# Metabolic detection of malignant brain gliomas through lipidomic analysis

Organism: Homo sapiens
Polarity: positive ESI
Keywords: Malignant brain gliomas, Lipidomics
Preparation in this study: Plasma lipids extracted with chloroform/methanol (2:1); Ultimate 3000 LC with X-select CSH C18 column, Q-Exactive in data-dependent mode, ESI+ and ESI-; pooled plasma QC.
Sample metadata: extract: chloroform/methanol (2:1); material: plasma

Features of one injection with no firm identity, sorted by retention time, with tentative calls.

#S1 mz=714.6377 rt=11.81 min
strong (>30%): 369.3516 [C27H45+]
medium (5-30%): 69.0706 [C5H9+] 71.0862 [C5H11+] 81.0705 [C6H9+] 83.0862 [C6H11+] 93.0704 [C7H9+] 95.0860 [C7H11+] 107.0859 [C8H11+] 109.1016 [C8H13+] 121.1014 [C9H13+] 123.1171 [C9H15+] 133.1012 [C10H13+] 135.1170 [C10H15+] 147.1169 [C11H15+] 149.1325 [C11H17+] 161.1324 [C12H17+] 175.1482 [C13H19+] 215.1795 [C16H23+] 243.2102 [C18H27+] 279.2319 [C18H31O2+] 370.3546
weak (<5%): 67.0549 [C5H7+] 97.1017 [C7H13+] 105.0703 [C8H9+] 111.1172 119.0859 [C9H11+] 189.1637 [C14H21+] 311.2572 [C19H35O3+]
Ion formula probably C46H84NO4+.

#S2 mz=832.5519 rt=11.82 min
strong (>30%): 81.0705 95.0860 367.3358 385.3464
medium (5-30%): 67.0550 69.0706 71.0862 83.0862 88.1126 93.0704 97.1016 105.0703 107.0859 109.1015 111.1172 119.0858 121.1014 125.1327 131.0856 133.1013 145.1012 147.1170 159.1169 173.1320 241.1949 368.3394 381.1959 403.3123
By mass alone: 159.1169 C12H15+, 147.1170 C11H15+, 145.1012 C11H13+, 133.1013 C10H13+, 131.0856 C10H11+, 125.1327 C9H17+, 121.1014 C9H13+, 119.0858 C9H11+, 111.1172 C8H15+, 109.1015 C8H13+, 107.0859 C8H11+, 105.0703 C8H9+, 97.1016 C7H13+, 95.0860 C7H11+, 93.0704 C7H9+, 88.1126 C5H14N+, 83.0862 C6H11+, 81.0705 C6H9+, 71.0862 C5H11+, 69.0706 C5H9+, 67.0550 C5H7+. No formula scored well. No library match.

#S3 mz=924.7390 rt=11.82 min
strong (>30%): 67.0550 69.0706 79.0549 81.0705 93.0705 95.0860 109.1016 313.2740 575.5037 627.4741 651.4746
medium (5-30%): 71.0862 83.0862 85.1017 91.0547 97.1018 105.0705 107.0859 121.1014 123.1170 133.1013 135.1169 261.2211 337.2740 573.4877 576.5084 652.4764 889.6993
Ion formula probably C56H100NaO8+.

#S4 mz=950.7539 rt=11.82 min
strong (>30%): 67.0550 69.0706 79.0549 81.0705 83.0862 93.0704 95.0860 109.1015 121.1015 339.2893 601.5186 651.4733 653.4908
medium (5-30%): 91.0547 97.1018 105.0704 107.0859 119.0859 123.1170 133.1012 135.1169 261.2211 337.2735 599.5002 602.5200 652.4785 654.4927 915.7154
By mass alone: 135.1169 C10H15+, 133.1012 C10H13+, 123.1170 C9H15+, 121.1015 C9H13+, 119.0859 C9H11+, 109.1015 C8H13+, 107.0859 C8H11+, 105.0704 C8H9+, 97.1018 C7H13+, 95.0860 C7H11+, 93.0704 C7H9+, 91.0547 C7H7+, 83.0862 C6H11+, 81.0705 C6H9+, 79.0549 C6H7+, 69.0706 C5H9+, 67.0550 C5H7+. No formula scored well. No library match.

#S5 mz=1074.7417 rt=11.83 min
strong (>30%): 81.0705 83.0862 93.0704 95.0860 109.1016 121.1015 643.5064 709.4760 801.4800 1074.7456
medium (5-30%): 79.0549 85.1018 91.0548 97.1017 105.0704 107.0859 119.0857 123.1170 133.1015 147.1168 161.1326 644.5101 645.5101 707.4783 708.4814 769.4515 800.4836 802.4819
By mass alone: 161.1326 C12H17+, 147.1168 C11H15+, 133.1015 C10H13+, 123.1170 C9H15+, 121.1015 C9H13+, 119.0857 C9H11+, 109.1016 C8H13+, 107.0859 C8H11+, 105.0704 C8H9+, 97.1017 C7H13+, 95.0860 C7H11+, 93.0704 C7H9+, 91.0548 C7H7+, 85.1018 C6H13+, 83.0862 C6H11+, 81.0705 C6H9+, 79.0549 C6H7+. No formula scored well. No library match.

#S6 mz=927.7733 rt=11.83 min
strong (>30%): 67.0550 [C5H7+] 69.0706 [C5H9+] 81.0705 [C6H9+] 93.0704 [C7H9+] 95.0861 [C7H11+] 109.1015 [C8H13+] 313.2731 [C19H37O3+] 575.5042 576.5073 629.4718 653.4730 654.4785 927.7618
medium (5-30%): 71.0862 [C5H11+] 79.0549 [C6H7+] 83.0862 [C6H11+] 91.0546 [C7H7+] 97.1019 [C7H13+] 107.0861 [C8H11+] 121.1015 [C9H13+] 123.1170 [C9H15+] 133.1013 [C10H13+] 135.1169 [C10H15+] 337.2712 [C16H37N2O5+] 577.5123 [C39H65N2O+] 630.4737 [C38H64NO6+] 891.7014 892.7104
Ion formula probably C57H103N2O7+. Another ion of the same compound would help confirm this.

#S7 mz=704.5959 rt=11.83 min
strong (>30%): 81.0705 [C6H9+] 95.0860 [C7H11+] 109.1015 [C8H13+] 147.1169 [C11H15+] 159.1170 [C12H15+] 161.1323 [C12H17+] 367.3357 369.3515 385.3463
medium (5-30%): 67.0550 [C5H7+] 69.0706 [C5H9+] 83.0861 [C6H11+] 93.0705 [C7H9+] 97.1016 [C7H13+] 105.0703 [C8H9+] 107.0859 [C8H11+] 119.0858 [C9H11+] 121.1015 [C9H13+] 123.1172 [C9H15+] 133.1013 [C10H13+] 135.1169 [C10H15+] 145.1012 [C11H13+] 149.1325 [C11H17+] 173.1327 [C13H17+] 175.1479 [C13H19+] 213.1635 368.3390 370.3541
Ion formula probably C45H79NNaO3+. Another ion of the same compound would help confirm this.

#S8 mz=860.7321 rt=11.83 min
strong (>30%): 67.0550 [C5H7+] 69.0706 [C5H9+] 71.0863 [C5H11+] 81.0705 [C6H9+] 93.0704 [C7H9+] 95.0861 [C7H11+] 109.1015 [C8H13+] 549.4879 [C35H65O4+] 587.4678 [C37H63O5+]
medium (5-30%): 79.0550 [C6H7+] 83.0862 [C6H11+] 85.1018 [C6H13+] 91.0548 [C7H7+] 97.1018 [C7H13+] 105.0704 [C8H9+] 107.0859 [C8H11+] 119.0858 [C9H11+] 121.1013 [C9H13+] 123.1169 [C9H15+] 133.1016 [C10H13+] 135.1171 [C10H15+] 149.1325 [C11H17+] 184.0733 259.2054 [C18H27O+] 367.3353 [C27H43+] 550.4912 575.5029 [C37H67O4+] 589.4837 [C37H65O5+]
Ion formula probably C53H98NO7+.

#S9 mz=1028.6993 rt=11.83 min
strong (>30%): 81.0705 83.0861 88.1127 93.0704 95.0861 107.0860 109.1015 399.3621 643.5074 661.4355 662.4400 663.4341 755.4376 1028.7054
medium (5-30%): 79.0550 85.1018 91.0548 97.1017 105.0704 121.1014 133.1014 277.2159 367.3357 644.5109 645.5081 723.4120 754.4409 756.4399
By mass alone: 133.1014 C10H13+, 121.1014 C9H13+, 109.1015 C8H13+, 107.0860 C8H11+, 105.0704 C8H9+, 97.1017 C7H13+, 95.0861 C7H11+, 93.0704 C7H9+, 91.0548 C7H7+, 88.1127 C5H14N+, 85.1018 C6H13+, 83.0861 C6H11+, 81.0705 C6H9+, 79.0550 C6H7+. No formula scored well. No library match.

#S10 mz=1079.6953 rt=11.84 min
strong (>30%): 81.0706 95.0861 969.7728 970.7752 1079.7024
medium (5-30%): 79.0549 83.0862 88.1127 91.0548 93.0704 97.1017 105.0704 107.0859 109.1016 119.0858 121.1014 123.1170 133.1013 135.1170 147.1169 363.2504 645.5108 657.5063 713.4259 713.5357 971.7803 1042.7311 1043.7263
Neutral losses: HCl to 1043.7263. By mass alone: 147.1169 C11H15+, 135.1170 C10H15+, 133.1013 C10H13+, 123.1170 C9H15+, 121.1014 C9H13+, 119.0858 C9H11+, 109.1016 C8H13+, 107.0859 C8H11+, 105.0704 C8H9+, 97.1017 C7H13+, 95.0861 C7H11+, 93.0704 C7H9+, 91.0548 C7H7+, 88.1127 C5H14N+, 83.0862 C6H11+, 81.0706 C6H9+, 79.0549 C6H7+. No formula scored well. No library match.

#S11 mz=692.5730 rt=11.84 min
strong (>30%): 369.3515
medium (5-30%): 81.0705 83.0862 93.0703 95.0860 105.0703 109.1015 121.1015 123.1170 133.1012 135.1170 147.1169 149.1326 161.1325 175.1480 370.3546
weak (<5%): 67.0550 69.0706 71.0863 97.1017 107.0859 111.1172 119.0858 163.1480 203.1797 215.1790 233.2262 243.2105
By mass alone: 161.1325 C12H17+, 149.1326 C11H17+, 147.1169 C11H15+, 135.1170 C10H15+, 133.1012 C10H13+, 123.1170 C9H15+, 121.1015 C9H13+, 109.1015 C8H13+, 105.0703 C8H9+, 95.0860 C7H11+, 93.0703 C7H9+, 83.0862 C6H11+, 81.0705 C6H9+. No formula scored well. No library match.

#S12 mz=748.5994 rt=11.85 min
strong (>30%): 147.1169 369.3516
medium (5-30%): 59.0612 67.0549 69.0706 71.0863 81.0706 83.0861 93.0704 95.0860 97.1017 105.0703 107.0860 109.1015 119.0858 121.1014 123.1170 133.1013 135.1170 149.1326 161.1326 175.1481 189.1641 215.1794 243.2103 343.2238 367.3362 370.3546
By mass alone: 161.1326 C12H17+, 149.1326 C11H17+, 147.1169 C11H15+, 135.1170 C10H15+, 133.1013 C10H13+, 123.1170 C9H15+, 121.1014 C9H13+, 119.0858 C9H11+, 109.1015 C8H13+, 107.0860 C8H11+, 105.0703 C8H9+, 97.1017 C7H13+, 95.0860 C7H11+, 93.0704 C7H9+, 83.0861 C6H11+, 81.0706 C6H9+, 71.0863 C5H11+, 69.0706 C5H9+, 67.0549 C5H7+, 59.0612 C2H7N2+. No formula scored well. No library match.

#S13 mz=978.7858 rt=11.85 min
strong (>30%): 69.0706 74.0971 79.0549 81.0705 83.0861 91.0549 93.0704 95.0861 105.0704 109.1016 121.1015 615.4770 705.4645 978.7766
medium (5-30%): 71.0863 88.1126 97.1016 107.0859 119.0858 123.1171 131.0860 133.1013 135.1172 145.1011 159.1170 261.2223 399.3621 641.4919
By mass alone: 159.1170 C12H15+, 145.1011 C11H13+, 135.1172 C10H15+, 133.1013 C10H13+, 131.0860 C10H11+, 123.1171 C9H15+, 121.1015 C9H13+, 119.0858 C9H11+, 109.1016 C8H13+, 107.0859 C8H11+, 105.0704 C8H9+, 97.1016 C7H13+, 95.0861 C7H11+, 93.0704 C7H9+, 91.0549 C7H7+, 88.1126 C5H14N+, 83.0861 C6H11+, 81.0705 C6H9+, 79.0549 C6H7+, 74.0971 C4H12N+, 71.0863 C5H11+, 69.0706 C5H9+. No formula scored well. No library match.

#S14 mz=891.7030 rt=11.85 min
strong (>30%): 81.0706 [C6H9+] 95.0861 [C7H11+] 159.1169 [C12H15+] 367.3358 399.3621 400.3658 891.7039 [C55H96NaO7+ (precursor)]
medium (5-30%): 67.0550 [C5H7+] 69.0706 [C5H9+] 71.0863 [C5H11+] 79.0549 [C6H7+] 83.0862 [C6H11+] 93.0704 [C7H9+] 97.1018 [C7H13+] 105.0703 [C8H9+] 107.0859 [C8H11+] 109.1016 [C8H13+] 119.0857 [C9H11+] 121.1015 [C9H13+] 131.0857 [C10H11+] 133.1013 [C10H13+] 135.1170 [C10H15+] 145.1011 [C11H13+] 147.1169 [C11H15+] 301.2166 368.3396 403.3116 405.3116 [C27H42NaO+]
Ion formula probably C55H96NaO7+.

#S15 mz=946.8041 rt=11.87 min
strong (>30%): 67.0550 [C5H7+] 69.0707 [C5H9+] 74.0971 79.0549 [C6H7+] 81.0706 [C6H9+] 83.0862 [C6H11+] 88.1127 91.0547 [C7H7+] 93.0705 [C7H9+] 95.0861 [C7H11+] 102.1283 107.0860 [C8H11+] 109.1015 [C8H13+] 121.1016 [C9H13+] 603.5342 [C39H71O4+] 615.4982 [C39H67O5+]
medium (5-30%): 71.0863 [C5H11+] 85.1018 [C6H13+] 97.1017 [C7H13+] 105.0703 [C8H9+] 119.0859 [C9H11+] 123.1172 [C9H15+] 133.1014 [C10H13+] 135.1171 [C10H15+] 575.5040 [C37H67O4+] 576.5070 641.5137 879.7401
Ion formula probably C58H108NO8+.

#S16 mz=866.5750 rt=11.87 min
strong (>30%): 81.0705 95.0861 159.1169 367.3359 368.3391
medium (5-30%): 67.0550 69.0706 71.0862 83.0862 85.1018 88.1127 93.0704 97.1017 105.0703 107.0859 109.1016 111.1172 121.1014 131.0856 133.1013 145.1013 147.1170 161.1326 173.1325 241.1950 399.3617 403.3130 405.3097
By mass alone: 173.1325 C13H17+, 161.1326 C12H17+, 159.1169 C12H15+, 147.1170 C11H15+, 145.1013 C11H13+, 133.1013 C10H13+, 131.0856 C10H11+, 121.1014 C9H13+, 111.1172 C8H15+, 109.1016 C8H13+, 107.0859 C8H11+, 105.0703 C8H9+, 97.1017 C7H13+, 95.0861 C7H11+, 93.0704 C7H9+, 88.1127 C5H14N+, 85.1018 C6H13+, 83.0862 C6H11+, 81.0705 C6H9+, 71.0862 C5H11+, 69.0706 C5H9+, 67.0550 C5H7+. No formula scored well. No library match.

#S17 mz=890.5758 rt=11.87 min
strong (>30%): 81.0705 [C6H9+] 95.0860 [C7H11+] 159.1167 [C12H15+] 367.3358 [C27H43+] 399.3620 [C28H47O+] 400.3654
medium (5-30%): 67.0550 [C5H7+] 69.0706 [C5H9+] 79.0549 [C6H7+] 83.0862 [C6H11+] 93.0704 [C7H9+] 105.0703 [C8H9+] 107.0859 [C8H11+] 109.1016 [C8H13+] 119.0859 [C9H11+] 121.1015 [C9H13+] 131.0857 [C10H11+] 133.1014 [C10H13+] 135.1170 [C10H15+] 145.1012 [C11H13+] 147.1170 [C11H15+] 161.1324 [C12H17+] 173.1324 [C13H17+] 301.2161 [C20H29O2+] 368.3390 403.3126 404.3168 405.3108
A weak lead: PI 37:4, C46H81O13P, [M+NH4]+. The call may need more than this one scan.

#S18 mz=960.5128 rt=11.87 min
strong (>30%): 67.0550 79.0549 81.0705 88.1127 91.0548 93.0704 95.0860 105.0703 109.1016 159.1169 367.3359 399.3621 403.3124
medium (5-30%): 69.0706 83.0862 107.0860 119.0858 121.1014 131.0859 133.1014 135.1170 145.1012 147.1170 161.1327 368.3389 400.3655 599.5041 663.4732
By mass alone: 161.1327 C12H17+, 159.1169 C12H15+, 147.1170 C11H15+, 145.1012 C11H13+, 135.1170 C10H15+, 133.1014 C10H13+, 131.0859 C10H11+, 121.1014 C9H13+, 119.0858 C9H11+, 109.1016 C8H13+, 107.0860 C8H11+, 105.0703 C8H9+, 95.0860 C7H11+, 93.0704 C7H9+, 91.0548 C7H7+, 88.1127 C5H14N+, 83.0862 C6H11+, 81.0705 C6H9+, 79.0549 C6H7+, 69.0706 C5H9+, 67.0550 C5H7+. No formula scored well. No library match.

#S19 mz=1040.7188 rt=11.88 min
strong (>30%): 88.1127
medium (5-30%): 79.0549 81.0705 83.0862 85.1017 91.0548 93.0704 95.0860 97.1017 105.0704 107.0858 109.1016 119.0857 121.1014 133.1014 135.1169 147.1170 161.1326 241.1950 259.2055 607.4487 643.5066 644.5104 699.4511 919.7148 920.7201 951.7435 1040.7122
By mass alone: 161.1326 C12H17+, 147.1170 C11H15+, 135.1169 C10H15+, 133.1014 C10H13+, 121.1014 C9H13+, 119.0857 C9H11+, 109.1016 C8H13+, 107.0858 C8H11+, 105.0704 C8H9+, 97.1017 C7H13+, 95.0860 C7H11+, 93.0704 C7H9+, 91.0548 C7H7+, 88.1127 C5H14N+, 85.1017 C6H13+, 83.0862 C6H11+, 81.0705 C6H9+, 79.0549 C6H7+. No formula scored well. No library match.
